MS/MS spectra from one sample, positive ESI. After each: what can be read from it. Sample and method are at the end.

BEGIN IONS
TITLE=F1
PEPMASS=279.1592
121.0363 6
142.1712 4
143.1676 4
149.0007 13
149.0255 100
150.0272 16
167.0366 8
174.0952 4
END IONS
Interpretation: Ion formula C16H23O4+; adduct and structure open. A better scan would help confirm this. Some main peaks are unassigned, so the spectrum may be mixed. Retention time: 3.8 min.

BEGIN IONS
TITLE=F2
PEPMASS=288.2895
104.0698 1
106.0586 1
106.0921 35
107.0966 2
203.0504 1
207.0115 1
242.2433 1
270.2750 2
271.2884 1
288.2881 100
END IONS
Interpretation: Best ion formula, uncertain: C17H38NO2+. A better scan would help confirm this. Retention time: 4.8 min.

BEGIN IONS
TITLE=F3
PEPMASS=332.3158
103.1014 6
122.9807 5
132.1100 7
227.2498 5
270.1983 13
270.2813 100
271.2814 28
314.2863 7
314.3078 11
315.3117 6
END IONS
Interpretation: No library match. Ranked ion formulas (unconfirmed): C19H42NO3+ (36% of fragment height). Top candidate: [M+H]+ of C19H41NO3. If C19H42NO3+: main product ions: 314.3078 C19H40NO2+, 270.2813 C17H36NO+. Neutral losses: H2O to 314.3078. Retention time: 5.0 min.

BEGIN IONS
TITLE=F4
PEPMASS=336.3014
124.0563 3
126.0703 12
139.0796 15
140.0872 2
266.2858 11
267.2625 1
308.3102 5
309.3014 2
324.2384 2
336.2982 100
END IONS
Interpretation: Best ion formula, uncertain: C20H38N3O+. A better scan would help confirm this. Retention time: 6.1 min.

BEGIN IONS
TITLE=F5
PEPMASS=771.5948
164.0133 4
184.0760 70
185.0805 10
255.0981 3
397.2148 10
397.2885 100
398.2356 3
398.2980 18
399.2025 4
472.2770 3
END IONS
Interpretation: Best ion formula, uncertain: C41H85N2NaO7P+. This ion alone may not settle the call. Retention time: 6.9 min.

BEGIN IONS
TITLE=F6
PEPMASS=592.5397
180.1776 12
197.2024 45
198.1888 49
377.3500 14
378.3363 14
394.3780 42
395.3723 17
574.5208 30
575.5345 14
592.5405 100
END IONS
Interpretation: Best ion formula, uncertain: C36H70N3O3+. Estimated probability 0.61. Retention time: 6.9 min.
Fragment ions: 197.2024: C12H25N2+ | 377.3500: C24H45N2O+ | 378.3363: C24H44NO2+ | 394.3780: C24H48N3O+ | 592.5405: precursor

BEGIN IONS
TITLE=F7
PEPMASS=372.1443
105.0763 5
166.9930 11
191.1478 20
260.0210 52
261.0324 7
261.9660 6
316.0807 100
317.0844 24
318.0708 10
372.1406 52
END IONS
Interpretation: C21H26NOS2+; most likely C21H25NOS2 as [M+H]+. No structure assigned. Estimated probability 0.89. Retention time: 7.3 min.
Fragment ions: 260.0210: C13H10NOS2+ | 316.0807: C17H18NOS2+ (loss of C4H8) | 372.1406: precursor
Possible structures for C21H25NOS2 [M+H]+ (probability): CC(C)(C)c1cc(Sc2nc3ccccc3s2)cc(C(C)(C)C)c1O (in silico): 19% | CC(C)(C)c1cc(Sc2nc3ccccc3s2)c(O)c(C(C)(C)C)c1 (in silico): 4% | other: 77%

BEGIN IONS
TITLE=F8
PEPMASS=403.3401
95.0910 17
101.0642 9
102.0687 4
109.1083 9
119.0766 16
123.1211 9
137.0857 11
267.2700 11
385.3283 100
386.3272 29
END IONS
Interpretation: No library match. Ranked ion formulas (unconfirmed): C23H47O5+ (26% of fragment height); C24H43N4O+ (35% of fragment height). Top candidate: [M+H]+ of C23H46O5. If C23H47O5+: peaks explained: 385.3283 C23H45O4+, 267.2700 C18H35O+. Neutral losses: H2O to 385.3283. Retention time: 7.5 min.

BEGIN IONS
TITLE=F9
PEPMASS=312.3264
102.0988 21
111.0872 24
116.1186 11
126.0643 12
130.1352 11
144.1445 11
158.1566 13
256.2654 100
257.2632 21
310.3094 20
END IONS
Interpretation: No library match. Ranked ion formulas (unconfirmed): C20H42NO+ (43% of fragment height). Neutral losses: C4H8 to 256.2654. Retention time: 7.8 min.

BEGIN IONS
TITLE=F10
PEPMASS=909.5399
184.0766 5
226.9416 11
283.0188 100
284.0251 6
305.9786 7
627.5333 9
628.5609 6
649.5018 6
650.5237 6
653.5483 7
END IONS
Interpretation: Tentatively the lipid PI 38:4 (C47H83O13P, [M+Na]+). Estimated probability 0.67. Retention time: 8.1 min.

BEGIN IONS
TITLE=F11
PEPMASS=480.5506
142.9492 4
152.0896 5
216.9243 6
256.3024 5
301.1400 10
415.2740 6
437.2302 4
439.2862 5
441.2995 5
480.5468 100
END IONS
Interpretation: Best ion formula, uncertain: C33H70N+. A better scan would help confirm this. Retention time: 8.2 min.

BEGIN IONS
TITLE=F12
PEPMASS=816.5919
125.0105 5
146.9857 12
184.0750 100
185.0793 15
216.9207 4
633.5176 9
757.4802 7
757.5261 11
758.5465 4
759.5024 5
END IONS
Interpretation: Best ion formula, uncertain: C46H84NNaO7P+. This ion alone may not settle the call. Estimated probability 0.55. Retention time: 8.5 min.
Fragment ions: 184.0750: C12H10NO+

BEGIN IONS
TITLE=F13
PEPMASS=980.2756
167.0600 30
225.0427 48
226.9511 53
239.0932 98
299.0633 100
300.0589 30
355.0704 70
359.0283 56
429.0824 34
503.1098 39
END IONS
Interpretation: Reads as siloxane background ion. A better scan would help confirm this. Estimated probability 0.93. Retention time: 11.3 min.

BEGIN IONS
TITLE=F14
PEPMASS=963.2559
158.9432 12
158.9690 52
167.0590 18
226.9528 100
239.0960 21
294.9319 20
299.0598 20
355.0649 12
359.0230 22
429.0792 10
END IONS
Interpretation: Reads as siloxane background ion. A better scan would help confirm this. Estimated probability 0.93. Retention time: 11.4 min.

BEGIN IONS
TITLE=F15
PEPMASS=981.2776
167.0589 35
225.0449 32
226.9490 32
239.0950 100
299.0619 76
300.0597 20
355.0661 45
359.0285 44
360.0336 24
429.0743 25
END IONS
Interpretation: Reads as siloxane background ion. A better scan would help confirm this. Estimated probability 0.93. Retention time: 11.7 min.

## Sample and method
Source given for the study: animalia
Mass spectrometer: maXis
Preparation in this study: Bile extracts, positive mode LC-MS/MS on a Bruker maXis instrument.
Material: bile
Method: positive mode LC-MS/MS, maXis
Data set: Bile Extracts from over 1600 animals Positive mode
